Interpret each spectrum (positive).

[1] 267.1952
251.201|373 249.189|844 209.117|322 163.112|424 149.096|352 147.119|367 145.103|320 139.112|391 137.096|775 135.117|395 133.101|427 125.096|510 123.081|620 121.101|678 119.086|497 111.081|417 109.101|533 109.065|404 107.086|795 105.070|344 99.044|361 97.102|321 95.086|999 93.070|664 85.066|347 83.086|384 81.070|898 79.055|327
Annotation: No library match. Formula: undetermined. Fragments with one fitting formula: 149.096 C10H13O+, 139.112 C9H15O+, 137.096 C9H13O+, 135.117 C10H15+, 133.101 C10H13+, 125.096 C8H13O+, 123.081 C8H11O+, 121.101 C9H13+, 119.086 C9H11+, 111.081 C7H11O+, 109.101 C8H13+, 109.065 C7H9O+, 107.086 C8H11+, 105.070 C8H9+, 99.044 C5H7O2+, 97.102 C7H13+, 95.086 C7H11+, 93.070 C7H9+, 83.086 C6H11+, 81.070 C6H9+, 79.055 C6H7+. Retention time: 213 s.

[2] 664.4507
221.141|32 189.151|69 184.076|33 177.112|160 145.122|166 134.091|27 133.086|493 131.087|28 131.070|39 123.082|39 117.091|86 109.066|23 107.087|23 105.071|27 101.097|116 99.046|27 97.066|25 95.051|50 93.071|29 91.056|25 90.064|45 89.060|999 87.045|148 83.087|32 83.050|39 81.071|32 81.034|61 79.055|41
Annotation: C30H66NO14+; most likely C30H62O14 as [M+NH4]+. No structure assigned. A better scan would help confirm this. Confidence 0.87. Retention time: 213 s.
Structure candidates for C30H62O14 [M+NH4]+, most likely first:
15% CCCCOCCOCCOCCOCCOCCOCCOCCOCCOCCOCCOCCOCCOCCO (in silico)
4% CC(C)COCCOCCOCCOCCOCCOCCOCCOCCOCCOCCOCCOCCOCCO
81% not listed
Peak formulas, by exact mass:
177.112 C8H17O4+
145.122 C8H17O2+
133.086 C6H13O3+
117.091 C6H13O2+
101.097 C6H13O+
89.060 C4H9O2+
87.045 C4H7O2+
81.034 C5H5O+
79.055 C6H7+

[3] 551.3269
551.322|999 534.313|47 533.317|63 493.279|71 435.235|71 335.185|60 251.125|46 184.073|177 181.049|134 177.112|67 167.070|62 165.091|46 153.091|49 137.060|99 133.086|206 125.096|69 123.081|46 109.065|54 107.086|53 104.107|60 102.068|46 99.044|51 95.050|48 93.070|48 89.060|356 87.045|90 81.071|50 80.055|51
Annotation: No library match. Formula: undetermined. Neutral losses: H2O to 533.317. Fragments with one fitting formula: 133.086 C6H13O3+, 125.096 C8H13O+, 123.081 C8H11O+, 109.065 C7H9O+, 107.086 C8H11+, 104.107 C5H14NO+, 99.044 C5H7O2+, 95.050 C6H7O+, 93.070 C7H9+, 89.060 C4H9O2+, 87.045 C4H7O2+, 81.071 C6H9+. Commonly read as 133.086 (polyethylene glycol unit), 104.107 (choline), 89.060 (polyethylene glycol unit), though other structures fit. Retention time: 214 s.

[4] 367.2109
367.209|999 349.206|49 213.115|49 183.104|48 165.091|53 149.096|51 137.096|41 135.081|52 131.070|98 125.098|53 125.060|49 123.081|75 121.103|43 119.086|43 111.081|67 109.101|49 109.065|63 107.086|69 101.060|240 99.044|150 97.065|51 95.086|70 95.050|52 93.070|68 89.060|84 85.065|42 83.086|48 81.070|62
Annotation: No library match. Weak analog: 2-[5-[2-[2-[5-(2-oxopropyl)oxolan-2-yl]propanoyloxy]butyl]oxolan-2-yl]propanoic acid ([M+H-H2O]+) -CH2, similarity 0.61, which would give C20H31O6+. Tentative formulas, best first: C20H31O6+, score 0.64. Under C20H31O6+: assigned ions: 165.091 C10H13O2+, 149.096 C10H13O+, 137.096 C9H13O+, 135.081 C9H11O+, 131.070 C6H11O3+, 125.060 C7H9O2+, 123.081 C8H11O+, 119.086 C9H11+, 111.081 C7H11O+, 109.101 C8H13+, 109.065 C7H9O+, 107.086 C8H11+, 101.060 C5H9O2+, 99.044 C5H7O2+, 97.065 C6H9O+, 95.086 C7H11+, 95.050 C6H7O+, 93.070 C7H9+, 89.060 C4H9O2+, 85.065 C5H9O+, 83.086 C6H11+, 81.070 C6H9+. Retention time: 214 s.

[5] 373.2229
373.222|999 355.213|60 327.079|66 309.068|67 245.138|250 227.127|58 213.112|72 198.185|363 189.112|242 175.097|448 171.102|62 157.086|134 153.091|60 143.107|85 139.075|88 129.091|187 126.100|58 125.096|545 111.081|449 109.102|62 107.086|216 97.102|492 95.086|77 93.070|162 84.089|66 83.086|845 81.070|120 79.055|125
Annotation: Ion formula probably C19H33O7+. A better scan would help confirm this. Confidence 0.81. Retention time: 215 s.
Peak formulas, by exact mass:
373.222 C19H33O7+ (precursor)
355.213 C19H31O6+ (loss of H2O)
245.138 C12H21O5+ (loss of C7H12O2)
227.127 C12H19O4+ (loss of C7H14O3)
213.112 C11H17O4+ (loss of C8H16O3)
189.112 C9H17O4+ (loss of C10H16O3)
175.097 C8H15O4+ (loss of C11H18O3)
171.102 C9H15O3+
157.086 C8H13O3+
153.091 C9H13O2+
143.107 C8H15O2+
139.075 C8H11O2+
129.091 C7H13O2+
125.096 C8H13O+
111.081 C7H11O+
109.102 C8H13+
107.086 C8H11+
97.102 C7H13+
95.086 C7H11+
93.070 C7H9+
83.086 C6H11+
81.070 C6H9+
79.055 C6H7+

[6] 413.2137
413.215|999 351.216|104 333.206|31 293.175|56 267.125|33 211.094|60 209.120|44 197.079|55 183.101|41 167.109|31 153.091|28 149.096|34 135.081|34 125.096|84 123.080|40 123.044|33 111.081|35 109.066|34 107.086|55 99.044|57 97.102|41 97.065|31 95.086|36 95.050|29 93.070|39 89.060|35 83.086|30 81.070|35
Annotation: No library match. Formula: undetermined. Fragments with one fitting formula: 149.096 C10H13O+, 135.081 C9H11O+, 125.096 C8H13O+, 123.080 C8H11O+, 123.044 C7H7O2+, 111.081 C7H11O+, 107.086 C8H11+, 99.044 C5H7O2+, 97.102 C7H13+, 97.065 C6H9O+, 95.086 C7H11+, 95.050 C6H7O+, 93.070 C7H9+, 89.060 C4H9O2+, 83.086 C6H11+, 81.070 C6H9+. Commonly read as 89.060 (polyethylene glycol unit), though other structures fit. Retention time: 215 s.

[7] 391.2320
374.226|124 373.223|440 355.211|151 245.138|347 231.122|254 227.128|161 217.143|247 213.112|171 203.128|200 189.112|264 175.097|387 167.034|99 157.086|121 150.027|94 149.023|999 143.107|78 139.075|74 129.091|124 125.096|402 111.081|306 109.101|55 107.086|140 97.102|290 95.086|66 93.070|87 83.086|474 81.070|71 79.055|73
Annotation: Ion formula probably C19H35O8+. Retention time: 215 s.
Peak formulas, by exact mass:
373.223 C19H33O7+ (loss of H2O)
355.211 C19H31O6+ (loss of 2 H2O)
245.138 C12H21O5+ (loss of C7H14O3)
231.122 C11H19O5+ (loss of C8H16O3)
227.128 C12H19O4+ (loss of C7H16O4)
217.143 C11H21O4+ (loss of C8H14O4)
213.112 C11H17O4+ (loss of C8H18O4)
203.128 C10H19O4+ (loss of C9H16O4)
189.112 C9H17O4+
175.097 C8H15O4+
167.034 C8H7O4+
157.086 C8H13O3+
149.023 C8H5O3+
143.107 C8H15O2+
139.075 C8H11O2+
129.091 C7H13O2+
125.096 C8H13O+
111.081 C7H11O+
109.101 C8H13+
107.086 C8H11+
97.102 C7H13+
95.086 C7H11+
93.070 C7H9+
83.086 C6H11+
81.070 C6H9+
79.055 C6H7+

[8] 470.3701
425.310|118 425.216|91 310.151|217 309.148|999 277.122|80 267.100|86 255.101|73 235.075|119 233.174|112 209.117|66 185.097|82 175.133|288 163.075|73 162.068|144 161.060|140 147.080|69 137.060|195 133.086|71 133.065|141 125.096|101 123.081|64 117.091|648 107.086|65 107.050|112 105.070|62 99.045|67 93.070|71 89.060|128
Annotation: Ion formula probably C23H52NO8+. A better scan would help confirm this. Confidence 0.68. Retention time: 215 s.
Structure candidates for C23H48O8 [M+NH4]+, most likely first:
24% CCOCC(C)OCC(C)OCC(C)OCC(C)OCC(C)OCC(C)OCC(C)O
6% CCOC(C)COC(C)COC(C)COC(C)COC(C)COC(C)COC(C)CO
70% not listed
Peak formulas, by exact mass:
425.310 C21H45O8+ (loss of C2H7N)
233.174 C12H25O4+
209.117 C12H17O3+
185.097 C13H13O+
175.133 C9H19O3+
163.075 C10H11O2+
162.068 C10H10O2+•
161.060 C10H9O2+
147.080 C10H11O+
137.060 C8H9O2+
133.086 C6H13O3+
133.065 C9H9O+
125.096 C8H13O+
123.081 C8H11O+
117.091 C6H13O2+
107.086 C8H11+
107.050 C7H7O+
105.070 C8H9+
99.045 C5H7O2+
93.070 C7H9+
89.060 C4H9O2+

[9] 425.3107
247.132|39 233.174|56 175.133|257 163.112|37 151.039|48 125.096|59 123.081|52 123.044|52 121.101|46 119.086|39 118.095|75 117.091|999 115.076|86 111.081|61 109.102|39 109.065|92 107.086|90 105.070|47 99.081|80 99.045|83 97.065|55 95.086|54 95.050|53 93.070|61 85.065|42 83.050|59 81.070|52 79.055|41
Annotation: [M+H]+ of C21H44O8; probably PPG (7), CC(O)COC(C)COC(C)COC(C)COC(C)COC(C)COC(C)CO or a near isomer. Likely class: Organooxygen compounds. Confidence 0.78. Retention time: 216 s.
Structure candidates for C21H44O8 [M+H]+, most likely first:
34% PPG (7), CC(O)COC(C)COC(C)COC(C)COC(C)COC(C)COC(C)CO
5% OCCCOCCCOCCCOCCCOCCCOCCCOCCCO
4% CC(O)COCC(C)OCC(C)OCC(C)OCC(C)OCC(C)OCC(C)O
57% not listed
Peak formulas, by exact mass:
233.174 C12H25O4+ (loss of C9H20O4)
175.133 C9H19O3+
151.039 C8H7O3+
125.096 C8H13O+
123.081 C8H11O+
123.044 C7H7O2+
121.101 C9H13+
117.091 C6H13O2+
115.076 C6H11O2+
111.081 C7H11O+
109.065 C7H9O+
107.086 C8H11+
105.070 C8H9+
99.081 C6H11O+
99.045 C5H7O2+
97.065 C6H9O+
95.086 C7H11+
95.050 C6H7O+
93.070 C7H9+
85.065 C5H9O+
83.050 C5H7O+
81.070 C6H9+
79.055 C6H7+

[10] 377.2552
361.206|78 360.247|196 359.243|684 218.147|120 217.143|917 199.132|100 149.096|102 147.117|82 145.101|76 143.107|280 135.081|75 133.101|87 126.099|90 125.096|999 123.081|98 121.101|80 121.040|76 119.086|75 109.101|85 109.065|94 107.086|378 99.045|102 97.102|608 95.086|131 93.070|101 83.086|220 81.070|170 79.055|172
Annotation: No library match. Formula: undetermined. Fragments with one fitting formula: 149.096 C10H13O+, 147.117 C11H15+, 145.101 C11H13+, 143.107 C8H15O2+, 135.081 C9H11O+, 133.101 C10H13+, 125.096 C8H13O+, 123.081 C8H11O+, 121.101 C9H13+, 119.086 C9H11+, 109.101 C8H13+, 109.065 C7H9O+, 107.086 C8H11+, 99.045 C5H7O2+, 97.102 C7H13+, 95.086 C7H11+, 93.070 C7H9+, 83.086 C6H11+, 81.070 C6H9+, 79.055 C6H7+. Retention time: 218 s.

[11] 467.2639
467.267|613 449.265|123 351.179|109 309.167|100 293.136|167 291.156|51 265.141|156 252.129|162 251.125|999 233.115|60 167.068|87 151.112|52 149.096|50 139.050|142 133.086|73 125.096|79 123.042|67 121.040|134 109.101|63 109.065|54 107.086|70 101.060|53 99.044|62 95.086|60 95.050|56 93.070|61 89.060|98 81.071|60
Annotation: Ion formula probably C25H39O8+. A better scan would help confirm this. Much of the strong signal is not assigned to this ion. Retention time: 219 s.

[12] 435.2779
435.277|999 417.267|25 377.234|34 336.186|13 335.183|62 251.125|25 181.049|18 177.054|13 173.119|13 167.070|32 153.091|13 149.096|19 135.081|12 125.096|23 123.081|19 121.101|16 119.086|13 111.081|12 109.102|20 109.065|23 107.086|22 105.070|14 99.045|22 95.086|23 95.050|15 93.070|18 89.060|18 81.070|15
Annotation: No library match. Formula: undetermined. Neutral losses: H2O to 417.267. Fragments with one fitting formula: 153.091 C9H13O2+, 149.096 C10H13O+, 135.081 C9H11O+, 125.096 C8H13O+, 123.081 C8H11O+, 121.101 C9H13+, 119.086 C9H11+, 111.081 C7H11O+, 109.102 C8H13+, 109.065 C7H9O+, 107.086 C8H11+, 105.070 C8H9+, 99.045 C5H7O2+, 95.086 C7H11+, 95.050 C6H7O+, 93.070 C7H9+, 89.060 C4H9O2+, 81.070 C6H9+. Commonly read as 89.060 (polyethylene glycol unit), though other structures fit. Retention time: 219 s.

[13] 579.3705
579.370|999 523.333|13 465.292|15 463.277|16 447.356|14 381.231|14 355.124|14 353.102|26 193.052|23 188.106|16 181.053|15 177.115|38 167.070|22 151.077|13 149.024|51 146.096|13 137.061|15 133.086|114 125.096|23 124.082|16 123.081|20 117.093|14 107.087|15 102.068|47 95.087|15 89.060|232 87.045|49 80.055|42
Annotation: C27H56NaO11+; most likely C27H56O11 as [M+Na]+. No structure assigned. This ion alone may not settle the call. Confidence 0.86. Retention time: 219 s.
Peak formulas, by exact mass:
579.370 C27H56NaO11+ (precursor)
167.070 C9H11O3+
149.024 C8H5O3+
133.086 C6H13O3+
125.096 C8H13O+
123.081 C8H11O+
89.060 C4H9O2+
87.045 C4H7O2+

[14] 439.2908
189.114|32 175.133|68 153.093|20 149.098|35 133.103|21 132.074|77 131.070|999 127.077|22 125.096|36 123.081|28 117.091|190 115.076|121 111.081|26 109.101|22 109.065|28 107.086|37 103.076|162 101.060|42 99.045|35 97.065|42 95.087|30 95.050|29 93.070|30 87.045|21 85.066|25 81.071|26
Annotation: C21H43O9+; most likely C21H42O9 as [M+H]+. No structure assigned. Likely class: Organooxygen compounds. Confidence 0.84. Retention time: 219 s.
Structure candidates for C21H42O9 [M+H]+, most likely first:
15% CC(O)COC(C)COC(C)COC(C)COC(C)COC(C)COC(C)C(=O)O (in silico)
9% CC(O)COC(C)COC(C)COC(C)COC(C)COC(C)COCCC(=O)O
76% not listed
Peak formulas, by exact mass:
175.133 C9H19O3+
131.070 C6H11O3+
117.091 C6H13O2+
115.076 C6H11O2+
103.076 C5H11O2+
101.060 C5H9O2+
97.065 C6H9O+

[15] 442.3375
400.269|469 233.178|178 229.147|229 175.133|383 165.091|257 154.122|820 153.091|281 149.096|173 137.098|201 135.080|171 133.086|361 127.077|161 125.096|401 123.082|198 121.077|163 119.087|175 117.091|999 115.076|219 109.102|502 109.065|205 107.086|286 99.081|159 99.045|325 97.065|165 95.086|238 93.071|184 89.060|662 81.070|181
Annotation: Ion formula probably C21H48NO8+. Confidence 0.65. Retention time: 220 s.
Peak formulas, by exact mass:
233.178 C15H23NO+•
175.133 C9H19O3+
165.091 C10H13O2+
154.122 C9H16NO+
153.091 C9H13O2+
149.096 C10H13O+
135.080 C9H11O+
133.086 C6H13O3+
125.096 C8H13O+
117.091 C6H13O2+
115.076 C6H11O2+
109.102 C8H13+
109.065 C7H9O+
107.086 C8H11+
99.081 C6H11O+
99.045 C5H7O2+
97.065 C6H9O+
95.086 C7H11+
89.060 C4H9O2+
81.070 C6H9+

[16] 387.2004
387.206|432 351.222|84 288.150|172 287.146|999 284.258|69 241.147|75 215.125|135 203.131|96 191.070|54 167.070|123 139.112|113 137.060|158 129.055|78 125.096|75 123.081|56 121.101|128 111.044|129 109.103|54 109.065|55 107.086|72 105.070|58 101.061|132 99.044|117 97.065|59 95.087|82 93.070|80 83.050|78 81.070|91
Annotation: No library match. Formula: undetermined. Fragments with one fitting formula: 139.112 C9H15O+, 129.055 C6H9O3+, 125.096 C8H13O+, 123.081 C8H11O+, 121.101 C9H13+, 111.044 C6H7O2+, 109.065 C7H9O+, 107.086 C8H11+, 105.070 C8H9+, 99.044 C5H7O2+, 97.065 C6H9O+, 93.070 C7H9+, 83.050 C5H7O+, 81.070 C6H9+. Retention time: 221 s.

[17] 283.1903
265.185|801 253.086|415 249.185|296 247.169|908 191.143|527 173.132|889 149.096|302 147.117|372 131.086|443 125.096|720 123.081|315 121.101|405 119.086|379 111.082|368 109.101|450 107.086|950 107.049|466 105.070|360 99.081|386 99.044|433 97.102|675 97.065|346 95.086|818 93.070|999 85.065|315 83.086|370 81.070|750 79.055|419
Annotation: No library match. Formula: undetermined. Neutral losses: 2 H2O to 247.169. Fragments with one fitting formula: 149.096 C10H13O+, 147.117 C11H15+, 125.096 C8H13O+, 123.081 C8H11O+, 121.101 C9H13+, 119.086 C9H11+, 109.101 C8H13+, 107.086 C8H11+, 107.049 C7H7O+, 105.070 C8H9+, 99.081 C6H11O+, 99.044 C5H7O2+, 97.102 C7H13+, 97.065 C6H9O+, 95.086 C7H11+, 93.070 C7H9+, 85.065 C5H9O+, 83.086 C6H11+, 81.070 C6H9+, 79.055 C6H7+. Retention time: 221 s.

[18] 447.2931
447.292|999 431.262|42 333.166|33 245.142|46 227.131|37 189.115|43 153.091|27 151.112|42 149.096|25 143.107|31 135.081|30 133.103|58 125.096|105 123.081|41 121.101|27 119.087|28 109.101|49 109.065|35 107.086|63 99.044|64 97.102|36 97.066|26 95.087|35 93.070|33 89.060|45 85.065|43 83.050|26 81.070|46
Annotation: C21H44NaO8+; most likely C21H44O8 as [M+Na]+. No structure assigned. This ion alone may not settle the call. Confidence 0.83. Retention time: 221 s.
Peak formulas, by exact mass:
447.292 C21H44NaO8+ (precursor)
431.262 C20H40NaO8+ (loss of CH4)
153.091 C9H13O2+
151.112 C10H15O+
149.096 C10H13O+
143.107 C8H15O2+
135.081 C9H11O+
125.096 C8H13O+
123.081 C8H11O+
121.101 C9H13+
109.101 C8H13+
109.065 C7H9O+
107.086 C8H11+
99.044 C5H7O2+
97.102 C7H13+
93.070 C7H9+
89.060 C4H9O2+
85.065 C5H9O+
83.050 C5H7O+
81.070 C6H9+

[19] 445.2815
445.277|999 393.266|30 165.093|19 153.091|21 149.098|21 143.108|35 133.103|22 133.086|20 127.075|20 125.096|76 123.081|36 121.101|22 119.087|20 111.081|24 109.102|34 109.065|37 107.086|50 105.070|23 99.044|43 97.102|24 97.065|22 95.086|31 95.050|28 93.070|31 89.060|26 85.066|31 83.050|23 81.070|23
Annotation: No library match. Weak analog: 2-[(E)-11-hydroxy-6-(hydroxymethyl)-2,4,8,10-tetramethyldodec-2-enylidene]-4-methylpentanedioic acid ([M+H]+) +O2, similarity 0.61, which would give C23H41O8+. Formula: undetermined. Fragments with one fitting formula: 133.086 C6H13O3+, 127.075 C7H11O2+, 125.096 C8H13O+, 123.081 C8H11O+, 121.101 C9H13+, 111.081 C7H11O+, 109.102 C8H13+, 109.065 C7H9O+, 107.086 C8H11+, 105.070 C8H9+, 99.044 C5H7O2+, 97.102 C7H13+, 97.065 C6H9O+, 95.086 C7H11+, 95.050 C6H7O+, 93.070 C7H9+, 89.060 C4H9O2+, 83.050 C5H7O+, 81.070 C6H9+. Commonly read as 133.086 (polyethylene glycol unit), 89.060 (polyethylene glycol unit), though other structures fit. Retention time: 221 s.

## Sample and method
Listed for the study as a whole: Homo sapiens, environmental samples
Mass spectrometer: Orbitrap (Q-Exactive)
Study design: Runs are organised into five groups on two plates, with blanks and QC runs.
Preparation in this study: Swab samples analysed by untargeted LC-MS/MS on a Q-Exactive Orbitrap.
This injection: material: swab
Accession: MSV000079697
